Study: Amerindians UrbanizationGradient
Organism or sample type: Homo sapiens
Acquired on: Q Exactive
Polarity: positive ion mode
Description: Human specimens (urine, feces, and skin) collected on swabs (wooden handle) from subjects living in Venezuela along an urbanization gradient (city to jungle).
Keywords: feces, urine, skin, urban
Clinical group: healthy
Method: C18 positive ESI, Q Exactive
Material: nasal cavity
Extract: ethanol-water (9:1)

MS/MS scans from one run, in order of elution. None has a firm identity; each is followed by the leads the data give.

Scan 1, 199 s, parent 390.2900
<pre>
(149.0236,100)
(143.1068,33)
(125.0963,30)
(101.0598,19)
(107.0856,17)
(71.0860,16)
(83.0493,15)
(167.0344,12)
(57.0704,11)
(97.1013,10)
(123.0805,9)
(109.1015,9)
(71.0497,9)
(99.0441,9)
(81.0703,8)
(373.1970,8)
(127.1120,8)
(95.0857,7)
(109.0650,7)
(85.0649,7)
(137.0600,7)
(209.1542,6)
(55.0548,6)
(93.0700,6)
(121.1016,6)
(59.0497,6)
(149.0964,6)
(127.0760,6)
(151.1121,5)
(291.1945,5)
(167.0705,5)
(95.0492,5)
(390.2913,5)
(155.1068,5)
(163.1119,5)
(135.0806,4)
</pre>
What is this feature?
Small ions: 151.1121 C10H15O+, 149.0964 C10H13O+, 143.1068 C8H15O2+, 127.1120 C8H15O+, 127.0760 C7H11O2+, 125.0963 C8H13O+, 109.1015 C8H13+, 109.0650 C7H9O+, 107.0856 C8H11+, 101.0598 C5H9O2+, 99.0441 C5H7O2+, 97.1013 C7H13+, 95.0857 C7H11+, 93.0700 C7H9+, 85.0649 C5H9O+, 83.0493 C5H7O+, 81.0703 C6H9+, 71.0860 C5H11+, 71.0497 C4H7O+, 59.0497 C3H7O+, 57.0704 C4H9+, 55.0548 C4H7+. Formula: undetermined. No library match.

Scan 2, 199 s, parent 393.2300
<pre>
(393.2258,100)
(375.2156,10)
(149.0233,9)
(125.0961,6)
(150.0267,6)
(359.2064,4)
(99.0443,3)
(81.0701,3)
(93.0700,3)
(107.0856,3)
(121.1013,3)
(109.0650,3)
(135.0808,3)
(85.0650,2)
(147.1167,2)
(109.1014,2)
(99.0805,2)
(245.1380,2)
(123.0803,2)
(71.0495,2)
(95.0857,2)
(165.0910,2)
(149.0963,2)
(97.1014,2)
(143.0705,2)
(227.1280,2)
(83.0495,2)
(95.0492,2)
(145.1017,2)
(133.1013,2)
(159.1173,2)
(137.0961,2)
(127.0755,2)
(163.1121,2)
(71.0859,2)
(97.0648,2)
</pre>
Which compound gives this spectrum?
Small ions: 163.1121 C11H15O+, 159.1173 C12H15+, 149.0963 C10H13O+, 147.1167 C11H15+, 145.1017 C11H13+, 143.0705 C7H11O3+, 135.0808 C9H11O+, 133.1013 C10H13+, 127.0755 C7H11O2+, 109.1014 C8H13+, 109.0650 C7H9O+, 107.0856 C8H11+, 99.0443 C5H7O2+, 97.1014 C7H13+, 95.0857 C7H11+, 95.0492 C6H7O+, 93.0700 C7H9+, 85.0650 C5H9O+, 83.0495 C5H7O+, 81.0701 C6H9+, 71.0859 C5H11+, 71.0495 C4H7O+. Formula: undetermined. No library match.

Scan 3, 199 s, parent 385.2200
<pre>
(385.2218,100) C20H33O7+ (precursor)
(59.0497,15) C3H7O+
(123.0806,10) C8H11O+
(99.0441,8) C5H7O2+
(95.0858,7) C7H11+
(111.0806,6) C7H11O+
(109.0650,6) C7H9O+
(127.0755,6) C7H11O2+
(125.0964,6) C8H13O+
(93.0700,6) C7H9+
(83.0495,6) C5H7O+
(107.0856,5) C8H11+
(183.1021,5) C10H15O3+
(149.0968,5) C10H13O+
(81.0703,5) C6H9+
(135.0805,5) C9H11O+
(137.0964,5) C9H13O+
(101.0599,5) C5H9O2+
(109.1015,4) C8H13+
(119.0857,4) C9H11+
(167.1075,4) C10H15O2+
(117.0911,4) C6H13O2+
(97.0650,4) C6H9O+
(145.1014,4) C11H13+
(163.1124,4) C11H15O+
(95.0495,4) C6H7O+
(85.0651,4) C5H9O+
(55.0548,4) C4H7+
(165.0919,4) C10H13O2+
(121.1013,2)
(133.1017,2) C10H13+
(147.0806,2) C10H11O+
(349.2021,2) C20H29O5+ (loss of 2 H2O)
(331.1917,2) C20H27O4+ (loss of 3 H2O)
(147.1175,2) C11H15+
(99.0808,2) C6H11O+
</pre>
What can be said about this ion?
Tentative composition C20H33O7+. This ion alone may not settle the call. Confidence 0.74.

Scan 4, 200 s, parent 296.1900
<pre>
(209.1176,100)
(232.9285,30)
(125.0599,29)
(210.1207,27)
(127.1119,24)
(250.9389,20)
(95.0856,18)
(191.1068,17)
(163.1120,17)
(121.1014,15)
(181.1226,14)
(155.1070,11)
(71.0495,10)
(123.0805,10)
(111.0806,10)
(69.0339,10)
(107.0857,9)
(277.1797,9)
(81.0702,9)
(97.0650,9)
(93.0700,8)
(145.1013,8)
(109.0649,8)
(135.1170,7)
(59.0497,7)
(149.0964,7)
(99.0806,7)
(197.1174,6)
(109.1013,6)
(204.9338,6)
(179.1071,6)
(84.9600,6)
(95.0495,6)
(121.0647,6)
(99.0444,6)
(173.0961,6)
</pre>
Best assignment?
Small ions: 145.1013 C11H13+, 135.1170 C10H15+, 109.1013 C8H13+, 107.0857 C8H11+, 95.0856 C7H11+, 95.0495 C6H7O+, 93.0700 C7H9+, 81.0702 C6H9+, 71.0495 C4H7O+, 69.0339 C4H5O+, 59.0497 C3H7O+. Formula: undetermined. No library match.

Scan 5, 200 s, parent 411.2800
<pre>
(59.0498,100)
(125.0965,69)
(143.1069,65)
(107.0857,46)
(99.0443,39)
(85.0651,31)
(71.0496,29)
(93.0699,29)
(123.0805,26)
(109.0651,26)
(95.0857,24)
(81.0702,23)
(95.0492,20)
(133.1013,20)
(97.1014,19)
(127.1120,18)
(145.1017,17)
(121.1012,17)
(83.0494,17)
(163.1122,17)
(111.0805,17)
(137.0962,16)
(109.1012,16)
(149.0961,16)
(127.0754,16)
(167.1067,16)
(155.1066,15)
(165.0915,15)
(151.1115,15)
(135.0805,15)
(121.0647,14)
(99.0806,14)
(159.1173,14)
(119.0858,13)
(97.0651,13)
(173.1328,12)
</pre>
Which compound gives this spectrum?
Small ions: 173.1328 C13H17+, 163.1122 C11H15O+, 159.1173 C12H15+, 145.1017 C11H13+, 143.1069 C8H15O2+, 133.1013 C10H13+, 127.1120 C8H15O+, 125.0965 C8H13O+, 123.0805 C8H11O+, 119.0858 C9H11+, 109.1012 C8H13+, 109.0651 C7H9O+, 107.0857 C8H11+, 99.0806 C6H11O+, 99.0443 C5H7O2+, 97.1014 C7H13+, 97.0651 C6H9O+, 95.0857 C7H11+, 95.0492 C6H7O+, 93.0699 C7H9+, 85.0651 C5H9O+, 83.0494 C5H7O+, 81.0702 C6H9+, 71.0496 C4H7O+, 59.0498 C3H7O+. Formula: undetermined. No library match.

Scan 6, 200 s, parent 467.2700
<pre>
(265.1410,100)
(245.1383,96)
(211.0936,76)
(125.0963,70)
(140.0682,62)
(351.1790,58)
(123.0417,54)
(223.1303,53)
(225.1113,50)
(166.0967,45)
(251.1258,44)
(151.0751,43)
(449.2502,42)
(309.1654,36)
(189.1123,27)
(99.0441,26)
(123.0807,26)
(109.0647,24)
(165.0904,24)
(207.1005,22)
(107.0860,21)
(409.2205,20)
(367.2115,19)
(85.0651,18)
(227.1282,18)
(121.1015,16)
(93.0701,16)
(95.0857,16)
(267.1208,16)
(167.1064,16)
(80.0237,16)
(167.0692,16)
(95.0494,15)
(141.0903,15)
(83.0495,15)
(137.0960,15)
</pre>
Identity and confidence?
Small ions: 125.0963 C8H13O+, 123.0807 C8H11O+, 107.0860 C8H11+, 95.0857 C7H11+, 95.0494 C6H7O+, 93.0701 C7H9+, 85.0651 C5H9O+, 83.0495 C5H7O+, 80.0237 C3H2N3+. Formula: undetermined. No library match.

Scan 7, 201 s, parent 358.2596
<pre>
(209.1175,100)
(295.1902,71) C17H27O4+ (loss of C2H9NO)
(245.1378,20) C12H21O5+
(277.1802,19) C17H25O3+ (loss of C2H11NO2)
(125.0962,18) C8H13O+
(95.0855,13) C7H11+
(99.0443,12) C5H7O2+
(127.1117,12) C8H15O+
(323.1871,12)
(81.0701,12) C6H9+
(125.0595,12) C7H9O2+
(153.0913,11) C9H13O2+
(107.0856,11) C8H11+
(155.1065,10) C9H15O2+
(111.0807,10) C7H11O+
(71.0496,10) C4H7O+
(97.1012,10) C7H13+
(137.0964,9) C9H13O+
(121.1012,9)
(181.1225,9) C11H17O2+
(93.0700,9) C7H9+
(305.1748,9)
(197.1169,8) C11H17O3+
(69.0703,8) C5H9+
(109.0649,8) C7H9O+
(123.0805,8) C8H11O+
(163.1118,8) C11H15O+
(147.1172,8) C11H15+
(189.1123,8) C9H17O4+
(109.1014,8) C8H13+
(135.0804,8) C9H11O+
(191.1070,8) C12H15O2+
(113.0598,8) C6H9O2+
(55.0548,7) C4H7+
(179.1072,7) C11H15O2+
(149.0963,7) C10H13O+
</pre>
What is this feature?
C19H36NO5+; most likely C19H32O5 as [M+NH4]+. No structure assigned. A better scan would help confirm this. Confidence 0.71.

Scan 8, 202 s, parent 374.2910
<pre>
(211.1695,100) C13H23O2+
(311.2213,97) C18H31O4+ (loss of C2H9NO)
(293.2109,75) C18H29O3+ (loss of C2H11NO2)
(193.1590,65) C13H21O+
(275.2007,28) C18H27O2+ (loss of C2H13NO3)
(155.1069,27) C9H15O2+
(107.0857,26) C8H11+
(175.1484,24) C13H19+
(127.1118,23) C8H15O+
(125.0962,17) C8H13O+
(189.1275,17) C13H17O+
(374.2907,15) C20H40NO5+ (precursor)
(105.0700,13) C8H9+
(85.0650,13) C5H9O+
(169.1226,13) C10H17O2+
(71.0495,11) C4H7O+
(123.0805,11) C8H11O+
(109.1013,10) C8H13+
(151.1121,10) C10H15O+
(257.1903,10) C18H25O+
(165.1276,10) C11H17O+
(133.1012,9) C10H13+
(99.0442,8) C5H7O2+
(312.2254,7)
(147.1170,7) C11H15+
(119.0854,7) C9H11+
(99.0805,7) C6H11O+
(149.0964,6) C10H13O+
(93.0699,6) C7H9+
(95.0857,6) C7H11+
(127.0755,6) C7H11O2+
(294.2144,6)
(212.1731,6)
(121.1014,6)
(135.1167,5) C10H15+
(207.1381,5)
</pre>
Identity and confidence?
Tentative composition C20H40NO5+. A better scan would help confirm this. Confidence 0.63.

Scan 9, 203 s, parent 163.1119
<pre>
(163.1120,100) C11H15O+ (precursor)
(139.9823,65)
(145.1014,55) C11H13+ (loss of H2O)
(93.0700,46) C7H9+ (loss of C4H6O)
(107.0857,38) C8H11+ (loss of C3H4O)
(135.1170,37) C10H15+ (loss of CO)
(117.0701,35) C9H9+ (loss of C2H6O)
(140.0299,33)
(116.9664,28)
(79.0546,28) C6H7+ (loss of C5H8O)
(145.0649,25)
(100.0244,20)
(105.0700,20) C8H9+ (loss of C3H6O)
(119.0856,18) C9H11+ (loss of C2H4O)
(107.0491,18) C7H7O+ (loss of C4H8)
(91.0544,17) C7H7+ (loss of C4H8O)
(121.0649,17) C8H9O+ (loss of C3H6)
(121.1014,15)
(131.0491,14)
(81.0701,14) C6H9+ (loss of C5H6O)
(95.0855,13) C7H11+ (loss of C4H4O)
(84.9600,13)
(67.0547,12) C5H7+ (loss of C6H8O)
(95.0493,12) C6H7O+ (loss of C5H8)
(135.0803,11) C9H11O+ (loss of C2H4)
(55.0185,10) C3H3O+
(56.9654,9)
(80.9456,9)
(103.0545,9) C8H7+ (loss of C3H8O)
(118.0351,7)
(151.0513,7)
(55.0547,6) C4H7+
(57.0340,6) C3H5O+
(57.0704,6) C4H9+
(130.0778,5)
(137.0540,5)
</pre>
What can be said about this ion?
Ion formula C11H15O+; adduct and structure open. Confidence 1.00.

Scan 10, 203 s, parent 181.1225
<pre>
(56.9654,100)
(85.0286,90) C4H5O2+ (loss of C7H12)
(135.1169,56) C10H15+ (loss of CH2O2)
(163.1120,55) C11H15O+ (loss of H2O)
(181.1223,53) C11H17O2+ (precursor)
(121.1013,50)
(93.0701,49) C7H9+ (loss of C4H8O2)
(95.0857,44) C7H11+ (loss of C4H6O2)
(71.0496,41) C4H7O+
(97.9914,35)
(137.0541,34)
(116.0020,34)
(107.0857,34) C8H11+ (loss of C3H6O2)
(145.1013,33) C11H13+ (loss of 2 H2O)
(146.0595,30)
(79.0545,25) C6H7+
(81.0701,23) C6H9+
(121.0649,21) C8H9O+ (loss of C3H8O)
(123.0805,21) C8H11O+ (loss of C3H6O)
(67.0546,18) C5H7+
(95.0492,17) C6H7O+ (loss of C5H10O)
(111.9685,16)
(135.0805,15) C9H11O+ (loss of C2H6O)
(128.0487,13)
(99.0441,13) C5H7O2+ (loss of C6H10)
(69.0703,13) C5H9+
(55.0548,12) C4H7+
(139.1116,11) C9H15O+ (loss of C2H2O)
(119.0859,11) C9H11+ (loss of C2H6O2)
(97.0648,10) C6H9O+ (loss of C5H8O)
(83.0860,9) C6H11+ (loss of C5H6O2)
(105.0702,9) C8H9+ (loss of C3H8O2)
(129.9790,9)
(163.0760,8)
(125.0601,8) C7H9O2+ (loss of C4H8)
(117.0703,8) C9H9+ (loss of C2H8O2)
</pre>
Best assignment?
Ion formula C11H17O2+; adduct and structure open. Confidence 1.00.

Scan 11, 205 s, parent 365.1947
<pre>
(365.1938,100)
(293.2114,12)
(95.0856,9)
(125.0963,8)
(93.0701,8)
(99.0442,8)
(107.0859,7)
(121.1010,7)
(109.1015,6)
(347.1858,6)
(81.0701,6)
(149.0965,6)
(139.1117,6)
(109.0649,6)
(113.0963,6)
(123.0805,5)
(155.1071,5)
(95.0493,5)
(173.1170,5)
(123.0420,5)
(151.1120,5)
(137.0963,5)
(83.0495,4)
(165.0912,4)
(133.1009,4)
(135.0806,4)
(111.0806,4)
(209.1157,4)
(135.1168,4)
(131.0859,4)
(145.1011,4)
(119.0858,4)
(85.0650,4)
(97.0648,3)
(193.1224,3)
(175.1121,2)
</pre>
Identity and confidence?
Precursor loses H2O to 347.1858. Candidate ion formulas, none certain: C20H29O6+ 0.79. If right, neutral C20H28O6, [M+H]+. If C20H29O6+: fragment formulas: 347.1858 C20H27O5+, 293.2114 C18H29O3+, 193.1224 C12H17O2+, 175.1121 C12H15O+, 173.1170 C9H17O3+, 165.0912 C10H13O2+, 155.1071 C9H15O2+, 151.1120 C10H15O+, 149.0965 C10H13O+, 145.1011 C11H13+, 139.1117 C9H15O+, 137.0963 C9H13O+, 135.1168 C10H15+, 135.0806 C9H11O+, 133.1009 C10H13+, 131.0859 C10H11+, 125.0963 C8H13O+, 123.0805 C8H11O+, 119.0858 C9H11+, 113.0963 C7H13O+, 111.0806 C7H11O+, 109.1015 C8H13+, 109.0649 C7H9O+, 107.0859 C8H11+, 99.0442 C5H7O2+, 97.0648 C6H9O+, 95.0856 C7H11+, 95.0493 C6H7O+, 93.0701 C7H9+, 85.0650 C5H9O+, 83.0495 C5H7O+, 81.0701 C6H9+. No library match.

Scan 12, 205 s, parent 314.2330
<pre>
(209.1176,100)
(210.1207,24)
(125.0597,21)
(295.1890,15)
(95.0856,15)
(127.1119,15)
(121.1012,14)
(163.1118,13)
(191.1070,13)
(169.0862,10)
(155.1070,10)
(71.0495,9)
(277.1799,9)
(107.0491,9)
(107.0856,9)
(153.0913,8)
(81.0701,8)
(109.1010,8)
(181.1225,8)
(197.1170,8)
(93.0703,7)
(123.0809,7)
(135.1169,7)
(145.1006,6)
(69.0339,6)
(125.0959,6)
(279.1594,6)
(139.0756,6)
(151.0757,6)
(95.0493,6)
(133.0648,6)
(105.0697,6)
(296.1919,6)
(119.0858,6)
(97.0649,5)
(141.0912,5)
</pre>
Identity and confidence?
Tentative composition C17H32NO4+. Much of the strong signal is not assigned to this ion.

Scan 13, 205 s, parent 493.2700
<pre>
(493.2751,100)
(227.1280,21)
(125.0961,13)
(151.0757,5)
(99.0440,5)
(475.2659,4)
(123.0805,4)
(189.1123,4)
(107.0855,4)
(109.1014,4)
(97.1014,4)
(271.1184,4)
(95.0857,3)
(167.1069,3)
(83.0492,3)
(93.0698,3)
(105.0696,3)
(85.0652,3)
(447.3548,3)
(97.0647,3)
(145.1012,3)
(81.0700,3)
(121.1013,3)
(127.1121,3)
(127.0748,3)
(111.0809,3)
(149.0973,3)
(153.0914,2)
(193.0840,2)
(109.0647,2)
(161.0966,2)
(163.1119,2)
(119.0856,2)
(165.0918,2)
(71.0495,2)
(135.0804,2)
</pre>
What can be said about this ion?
Small ions: 165.0918 C10H13O2+, 163.1119 C11H15O+, 145.1012 C11H13+, 127.1121 C8H15O+, 123.0805 C8H11O+, 119.0856 C9H11+, 111.0809 C7H11O+, 109.1014 C8H13+, 107.0855 C8H11+, 105.0696 C8H9+, 97.1014 C7H13+, 95.0857 C7H11+, 93.0698 C7H9+, 85.0652 C5H9O+, 81.0700 C6H9+, 71.0495 C4H7O+. Candidate ion formulas, none certain: C29H37N2O5+ 0.37; C27H42O6P+ 0.14. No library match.

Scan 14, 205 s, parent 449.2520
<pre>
(449.2525,100) C23H38NaO7+ (precursor)
(123.0805,20) C8H11O+
(151.0755,19) C9H11O2+
(227.1279,18) C12H19O4+
(189.1122,17) C9H17O4+
(125.0962,17) C8H13O+
(245.1382,16) C12H21O5+
(97.1015,11) C7H13+
(431.2325,9)
(95.0859,8) C7H11+
(107.0855,7) C8H11+
(81.0702,6) C6H9+
(413.2192,6)
(243.1232,5) C12H19O5+
(135.0804,5) C9H11O+
(333.1672,5) C17H26NaO5+
(225.1122,5) C12H17O4+
(105.0700,4) C8H9+
(187.0967,4) C9H15O4+
(83.0858,4) C6H11+
(67.0546,4) C5H7+
(169.0867,4) C9H13O3+
(153.0916,3) C9H13O2+
(109.1014,2) C8H13+
(149.0966,2) C10H13O+
(177.0904,2) C11H13O2+
(95.0492,2) C6H7O+
(133.1013,2) C10H13+
(93.0702,2) C7H9+
(83.0492,2) C5H7O+
(79.0546,2) C6H7+
(287.1481,2)
(137.0962,2) C9H13O+
(71.0494,2) C4H7O+
(111.0806,2) C7H11O+
(349.2033,2)
</pre>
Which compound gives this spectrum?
Tentative composition C23H38NaO7+. This ion alone may not settle the call. Confidence 0.88.

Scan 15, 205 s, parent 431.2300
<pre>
(125.0963,100) C8H13O+
(123.0806,87) C8H11O+
(97.1013,69) C7H13+
(151.0755,62) C9H11O2+
(81.0702,56) C6H9+
(189.1124,53) C9H17O4+
(227.1275,51) C12H19O4+
(95.0857,45) C7H11+
(107.0856,40) C8H11+
(99.0440,38) C5H7O2+
(287.1486,31) C14H23O6+
(245.1383,27) C12H21O5+
(109.0650,23) C7H9O+
(143.1070,23) C8H15O2+
(105.0700,22) C8H9+
(153.0914,21) C9H13O2+
(83.0857,21) C6H11+
(141.0911,20) C8H13O2+
(127.0754,19) C7H11O2+
(377.2335,19)
(93.0699,19) C7H9+
(135.0806,19) C9H11O+
(167.1067,18) C10H15O2+
(127.1119,17) C8H15O+
(133.1011,17) C10H13+
(109.1010,17) C8H13+
(187.0968,16) C9H15O4+
(155.1065,16) C9H15O2+
(83.0493,16) C5H7O+
(171.1020,15) C9H15O3+
(413.2192,15) C21H33O8+ (loss of H2O)
(55.0548,15) C4H7+
(121.1016,15)
(149.0965,15) C10H13O+
(209.1172,14) C12H17O3+
(111.0804,14) C7H11O+
</pre>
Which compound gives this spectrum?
Tentative composition C21H35O9+.
